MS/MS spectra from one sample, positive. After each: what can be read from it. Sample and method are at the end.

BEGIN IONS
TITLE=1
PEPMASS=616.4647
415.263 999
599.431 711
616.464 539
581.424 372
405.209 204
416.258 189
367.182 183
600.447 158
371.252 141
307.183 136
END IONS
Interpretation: Precursor loses NH3 to 599.431, H2O + NH3 to 581.424. No formula scored well. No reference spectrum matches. Retention 21.5 min.

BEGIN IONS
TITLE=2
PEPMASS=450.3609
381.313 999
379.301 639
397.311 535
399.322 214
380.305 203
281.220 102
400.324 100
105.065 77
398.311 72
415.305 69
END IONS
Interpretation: Tentative composition C27H48NO4+. Retention 21.3 min.

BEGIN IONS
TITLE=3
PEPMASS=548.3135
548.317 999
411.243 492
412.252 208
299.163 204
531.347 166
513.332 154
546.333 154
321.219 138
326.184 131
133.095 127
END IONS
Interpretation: Fragments with one fitting formula: 133.095 C5H13N2O2+. Tentative formulas, best first: C32H42N3O5+ (58% of fragment height). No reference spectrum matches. Retention 21.6 min.

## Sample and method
Source: Streptomyces
MS platform: micrOTOF-Q II
Preparation in this study: Cultures in A1 liquid medium extracted with ethyl acetate; reverse phase C18 LC-MS on micrOTOF-Q II, electrospray positive mode.
This injection: method: C18 reverse phase, ESI positive, micrOTOF-Q II; medium: A1 liquid medium; extract: ethyl acetate; insecticidal activity class: A; material: bacterial culture extract
Study: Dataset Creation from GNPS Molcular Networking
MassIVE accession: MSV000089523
